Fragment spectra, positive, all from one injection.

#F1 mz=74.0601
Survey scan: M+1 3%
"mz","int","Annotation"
"56.0498","95","C3H6N+"
"57.0339","41","C3H5O+"
"57.0450","46",""
"57.0702","44",""
"58.7791","6",""
"60.1593","6",""
"61.9385","7",""
"62.5649","7",""
"69.3357","6",""
"74.0601","100","precursor"
Interpretation: C3H8NO+; most likely C3H7NO as [M+H]+. No structure assigned. A better scan would help confirm this. (p = 0.89). RT 15.2 min. Energy setting: 53.
Possible structures for C3H7NO [M+H]+ (probability): Propanamide, CCC(N)=O 14% | Aminoacetone, CC(=O)CN 13% | 3-Aminopropanal, NCCC=O 5% | 2-aminocyclopropan-1-ol, NC1CC1O 3% | not listed 65%

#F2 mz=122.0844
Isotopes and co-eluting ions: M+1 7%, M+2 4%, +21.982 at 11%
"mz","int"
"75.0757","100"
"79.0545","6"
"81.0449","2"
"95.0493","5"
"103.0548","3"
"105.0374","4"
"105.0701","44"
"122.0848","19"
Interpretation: Low-mass fragments fit 79.0545 C6H7+. RT 15.2 min. Energy setting: 53.

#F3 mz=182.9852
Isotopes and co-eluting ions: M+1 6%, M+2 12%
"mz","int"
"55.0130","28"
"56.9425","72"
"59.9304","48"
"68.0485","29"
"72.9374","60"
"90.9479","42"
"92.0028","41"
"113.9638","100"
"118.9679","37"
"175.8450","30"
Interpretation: Likely inorganic or metal-containing ion. (p = 0.80). RT 15.3 min. Energy setting: 53.

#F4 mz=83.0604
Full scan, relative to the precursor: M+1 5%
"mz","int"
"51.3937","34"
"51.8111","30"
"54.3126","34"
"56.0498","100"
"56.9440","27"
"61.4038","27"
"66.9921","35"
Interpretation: C4H7N2+; most likely C4H6N2 as [M+H]+. No structure assigned. Much of the strong signal is not assigned to this ion. RT 15.2 min. Energy setting: 53.

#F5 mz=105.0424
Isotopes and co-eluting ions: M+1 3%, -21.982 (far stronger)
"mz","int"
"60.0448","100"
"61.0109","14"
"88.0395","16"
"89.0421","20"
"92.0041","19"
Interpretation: Tentative composition C4H6N2Na+. Another ion of the same compound would help confirm this. Much of the strong signal is not assigned to this ion. RT 14.9 min. Energy setting: 53.

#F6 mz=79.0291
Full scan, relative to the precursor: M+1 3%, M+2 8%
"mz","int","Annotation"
"52.0186","100","C3H2N+"
"52.5222","6",""
"54.4504","5",""
Interpretation: C4H3N2+; most likely C4H2N2 as [M+H]+. No structure assigned. A better scan would help confirm this. (p = 0.89). RT 15.3 min. Energy setting: 53.
Possible structures for C4H2N2 [M+H]+ (probability): fumaronitrile, N#CC=CC#N 30% | not listed 70%

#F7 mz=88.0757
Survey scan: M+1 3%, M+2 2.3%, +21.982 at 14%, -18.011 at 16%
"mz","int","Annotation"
"52.0452","3",""
"53.9640","2",""
"70.0653","34","C4H8N+"
"71.0129","31",""
"71.0491","3","C4H7O+"
"71.0854","3",""
"88.0758","100","precursor"
Interpretation: C4H10NO+; most likely C4H9NO as [M+H]+. No structure assigned. A better scan would help confirm this. (p = 0.76). RT 15.1 min. Energy setting: 53.
Possible structures for C4H9NO [M+H]+ (probability): 2-(1-Aziridinyl)ethanol, OCCN1CC1 24% | 2-aminobut-3-en-2-ol, C=CC(C)(N)O 6% | 3-aminobut-3-en-2-ol, C=C(N)C(C)O 5% | not listed 65%

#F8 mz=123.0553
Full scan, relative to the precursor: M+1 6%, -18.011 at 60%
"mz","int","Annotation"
"53.0389","3","C4H5+"
"55.9128","2",""
"80.0496","37","C5H6N+"
"95.0604","3","C5H7N2+"
"96.0444","15","C5H6NO+"
"104.0150","3",""
"106.0735","4",""
"123.0554","100","precursor"
Interpretation: Tentatively Nicotinamide, NC(=O)c1cccnc1 (C6H6N2O, [M+H]+). (p = 0.63). RT 15.1 min. Energy setting: 53.
Possible structures for C6H6N2O [M+H]+ (probability): Nicotinamide, NC(=O)c1cccnc1 63% | not listed 37%

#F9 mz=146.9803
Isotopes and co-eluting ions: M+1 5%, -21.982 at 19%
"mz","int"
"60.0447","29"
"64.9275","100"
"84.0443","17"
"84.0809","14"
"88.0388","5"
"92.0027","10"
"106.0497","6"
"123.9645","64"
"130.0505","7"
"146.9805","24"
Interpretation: Likely inorganic or metal-containing ion. (p = 0.80). RT 15.0 min. Energy setting: 53.

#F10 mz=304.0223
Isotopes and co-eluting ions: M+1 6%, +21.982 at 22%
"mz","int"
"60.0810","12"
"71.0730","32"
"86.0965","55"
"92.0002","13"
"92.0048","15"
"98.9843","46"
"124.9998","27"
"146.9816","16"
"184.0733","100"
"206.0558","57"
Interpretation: Low-mass fragments fit 86.0965 C5H12N+, 60.0810 C3H10N+. RT 15.0 min. Energy setting: 53.

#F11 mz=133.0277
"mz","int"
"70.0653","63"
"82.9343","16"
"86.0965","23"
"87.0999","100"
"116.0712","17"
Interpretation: Low-mass fragments fit 70.0653 C4H8N+. Possible markers: 70.0653 (proline immonium). The spectrum may be mixed. RT 15.1 min. Energy setting: 53.

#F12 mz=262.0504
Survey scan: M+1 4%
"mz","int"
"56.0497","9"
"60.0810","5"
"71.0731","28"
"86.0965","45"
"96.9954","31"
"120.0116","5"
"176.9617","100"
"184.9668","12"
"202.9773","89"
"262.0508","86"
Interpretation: Formula candidates: C6H17NO6PS+, score 0.14. Neutral losses: C3H9N to 202.9773. Low-mass fragments fit 56.0497 C3H6N+. RT 15.0 min. Energy setting: 53.

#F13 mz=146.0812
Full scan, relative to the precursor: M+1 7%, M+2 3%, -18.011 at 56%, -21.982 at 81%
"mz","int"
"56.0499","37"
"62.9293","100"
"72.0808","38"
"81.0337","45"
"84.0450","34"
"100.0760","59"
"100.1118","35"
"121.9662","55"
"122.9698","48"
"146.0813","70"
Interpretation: Ion formula C6H12NO3+; adduct and structure open. A better scan would help confirm this. RT 15.1 min. Energy setting: 53.

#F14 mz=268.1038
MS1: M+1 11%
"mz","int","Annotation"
"55.9861","2",""
"67.0295","3",""
"92.0245","3",""
"94.0405","4",""
"96.0557","2",""
"119.0350","15",""
"125.0399","2",""
"136.0619","100","C5H6N5+ protonated adenine"
"137.0465","7","C5H5N4O+"
"268.1045","15","precursor"
Interpretation: [M+H]+ of C10H13N5O4, probably Adenosine, Nc1ncnc2c1ncn2C1OC(CO)C(O)C1O. (p = 0.84). RT 15.3 min. Energy setting: 53.
Possible structures for C10H13N5O4 [M+H]+ (probability): Adenosine, Nc1ncnc2c1ncn2C1OC(CO)C(O)C1O 84% | not listed 16%

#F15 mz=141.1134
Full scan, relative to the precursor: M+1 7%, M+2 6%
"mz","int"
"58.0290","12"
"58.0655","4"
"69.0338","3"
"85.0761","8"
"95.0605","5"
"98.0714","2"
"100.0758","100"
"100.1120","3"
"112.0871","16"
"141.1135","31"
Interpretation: Ion formula C6H13N4+; adduct and structure open. RT 15.2 min. Energy setting: 53.

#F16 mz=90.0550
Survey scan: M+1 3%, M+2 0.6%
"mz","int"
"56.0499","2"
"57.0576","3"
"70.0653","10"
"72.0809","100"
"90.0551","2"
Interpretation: Ion formula C3H8NO2+; adduct and structure open. Much of the strong signal is not assigned to this ion. RT 15.3 min. Energy setting: 53.

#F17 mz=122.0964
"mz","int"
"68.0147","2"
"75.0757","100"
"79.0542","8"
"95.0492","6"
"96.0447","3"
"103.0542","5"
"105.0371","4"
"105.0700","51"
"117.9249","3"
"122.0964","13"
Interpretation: Ion formula C8H12N+; adduct and structure open. Much of the strong signal is not assigned to this ion. The spectrum may be mixed. RT 15.3 min. Energy setting: 53.

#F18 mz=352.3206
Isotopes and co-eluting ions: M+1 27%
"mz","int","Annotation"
"55.0546","8","C4H7+"
"67.0544","25","C5H7+"
"70.0654","14","C4H8N+"
"72.0809","88","C4H10N+"
"79.0543","10","C6H7+"
"81.0698","11","C6H9+"
"90.0913","18","C4H12NO+"
"95.0856","13","C7H11+"
"114.0661","27",""
"352.3233","100","precursor"
Interpretation: Tentatively 2-(dimethylamino)ethyl (9Z,12Z)-octadeca-9,12-dienoate, CCCCCC=CCC=CCCCCCCCC(=O)OCCN(C)C or a related isomer (C22H41NO2, [M+H]+). (p = 0.56). RT 15.3 min. Energy setting: 53.
Possible structures for C22H41NO2 [M+H]+ (probability): 2-(dimethylamino)ethyl (9Z,12Z)-octadeca-9,12-dienoate, CCCCCC=CCC=CCCCCCCCC(=O)OCCN(C)C 56% | N-(1-hydroxybutan-2-yl)octadeca-9,12-dienamide, CCCCCC=CCC=CCCCCCCCC(=O)NC(CC)CO 5% | not listed 39%

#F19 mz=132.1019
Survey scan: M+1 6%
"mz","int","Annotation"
"69.0700","7","C5H9+"
"86.0601","3",""
"86.0965","100","C5H12N+"
"90.0550","17","C3H8NO2+"
"132.1019","4","precursor"
Interpretation: Tentatively Leucine, CC(C)CC(N)C(=O)O or a related isomer (C6H13NO2, [M+H]+). (p = 0.55). RT 15.3 min. Energy setting: 53.
Possible structures for C6H13NO2 [M+H]+ (probability): Leucine, CC(C)CC(N)C(=O)O 55% | Isoleucine, CCC(C)C(N)C(=O)O 6% | not listed 39%

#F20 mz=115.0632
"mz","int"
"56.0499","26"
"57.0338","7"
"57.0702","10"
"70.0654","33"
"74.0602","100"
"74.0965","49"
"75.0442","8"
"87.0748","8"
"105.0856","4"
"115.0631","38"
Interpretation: Low-mass fragments fit 75.0442 C3H7O2+, 74.0602 C3H8NO+, 70.0654 C4H8N+, 57.0702 C4H9+, 57.0338 C3H5O+, 56.0499 C3H6N+. Possible markers: 70.0654 (proline immonium). The spectrum may be mixed. RT 15.1 min. Energy setting: 53.

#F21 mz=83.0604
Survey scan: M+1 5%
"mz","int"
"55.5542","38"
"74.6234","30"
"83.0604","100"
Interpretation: Ion formula C4H7N2+; adduct and structure open. A better scan would help confirm this. RT 15.2 min. Energy setting: 53.

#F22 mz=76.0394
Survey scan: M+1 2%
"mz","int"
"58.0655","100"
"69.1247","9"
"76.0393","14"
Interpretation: Ion formula C2H6NO2+; adduct and structure open. A better scan would help confirm this. Much of the strong signal is not assigned to this ion. RT 15.2 min. Energy setting: 53.

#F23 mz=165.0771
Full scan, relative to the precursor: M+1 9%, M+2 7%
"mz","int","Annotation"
"55.0294","7","C2H3N2+"
"59.0680","10",""
"69.0450","9","C3H5N2+"
"77.0914","25",""
"81.0448","6","C4H5N2+"
"92.0013","6","C4N2O+•"
"108.0557","7","C5H6N3+"
"124.0509","10","C5H6N3O+"
"124.1003","5",""
"165.0773","100","precursor"
Interpretation: Tentative composition C7H9N4O+. (p = 0.84). RT 15.3 min. Energy setting: 53.

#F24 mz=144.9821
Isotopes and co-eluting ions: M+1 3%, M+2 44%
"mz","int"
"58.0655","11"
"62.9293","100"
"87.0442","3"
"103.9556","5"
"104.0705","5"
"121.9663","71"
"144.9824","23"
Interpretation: Likely inorganic or metal-containing ion. (p = 0.80). RT 15.0 min. Energy setting: 53.

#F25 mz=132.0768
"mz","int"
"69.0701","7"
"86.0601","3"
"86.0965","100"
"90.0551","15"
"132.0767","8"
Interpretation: Ion formula C4H10N3O2+; adduct and structure open. Much of the strong signal is not assigned to this ion. The spectrum may be mixed. RT 15.1 min. Energy setting: 53.

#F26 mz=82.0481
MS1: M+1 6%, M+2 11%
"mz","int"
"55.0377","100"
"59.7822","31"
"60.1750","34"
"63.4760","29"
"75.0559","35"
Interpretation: Ion formula C4H5N2+; adduct and structure open. What was isolated is the M+1 isotope of that ion. RT 15.2 min. Energy setting: 53.

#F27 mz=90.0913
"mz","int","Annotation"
"56.0500","2",""
"57.0577","3",""
"70.0653","10",""
"72.0809","100","C4H10N+"
"90.0915","58","precursor"
Interpretation: [M+H]+ of C4H11NO, probably Dimethylethanolamine, CN(C)CCO. Class: Organonitrogen compounds. (p = 0.77) The spectrum may be mixed. RT 15.3 min. Energy setting: 53.
Possible structures for C4H11NO [M+H]+ (probability): Dimethylethanolamine, CN(C)CCO 77% | not listed 23%

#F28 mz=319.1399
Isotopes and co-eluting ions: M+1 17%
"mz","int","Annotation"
"56.0499","19","C3H6N+"
"81.0447","7","C4H5N2+"
"82.0526","7",""
"83.0605","47","C4H7N2+"
"93.0449","34","C5H5N2+"
"110.0715","100","C5H8N3+"
"156.0776","3",""
"301.1296","7","C15H17N4O3+"
"319.1400","40","precursor"
Interpretation: Tentatively histidyltyrosine, NC(Cc1cnc[nH]1)C(=O)NC(Cc1ccc(O)cc1)C(=O)O or a related isomer (C15H18N4O4, [M+H]+). Class: Carboxylic acids and derivatives. (p = 0.52). RT 15.3 min. Energy setting: 53.
Possible structures for C15H18N4O4 [M+H]+ (probability): histidyltyrosine, NC(Cc1cnc[nH]1)C(=O)NC(Cc1ccc(O)cc1)C(=O)O 34% | not listed 66%

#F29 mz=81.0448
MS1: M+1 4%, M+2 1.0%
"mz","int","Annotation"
"53.9979","39",""
"54.0343","100","C3H4N+"
"81.0448","55","precursor"
Interpretation: C4H5N2+; most likely C4H4N2 as [M+H]+. No structure assigned. (p = 0.88). RT 15.2 min. Energy setting: 53.
Possible structures for C4H4N2 [M+H]+ (probability): Pyrimidine, c1cncnc1 29% | Pyridazine, c1ccnnc1 7% | Pyrazine, c1cnccn1 7% | not listed 57%

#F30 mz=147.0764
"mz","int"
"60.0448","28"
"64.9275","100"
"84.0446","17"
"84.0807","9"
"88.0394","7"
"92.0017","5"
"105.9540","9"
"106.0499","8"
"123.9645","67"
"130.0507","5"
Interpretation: Ion formula C5H11N2O3+; adduct and structure open. Much of the strong signal is not assigned to this ion. The spectrum may be mixed. RT 15.2 min. Energy setting: 53.

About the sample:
Mass spectrometer: Thermo Q Exactive Orbitrap
Preparation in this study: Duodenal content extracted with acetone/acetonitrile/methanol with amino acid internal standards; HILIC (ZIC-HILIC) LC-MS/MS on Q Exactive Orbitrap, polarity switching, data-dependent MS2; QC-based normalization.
Run type: pooled QC
This injection: material: Duodenum; chromatography: HILIC; Merck SeQuant ZIC-HILIC (150 x 2.1 mm, 5 µm); treatment group: Quality Control
Project: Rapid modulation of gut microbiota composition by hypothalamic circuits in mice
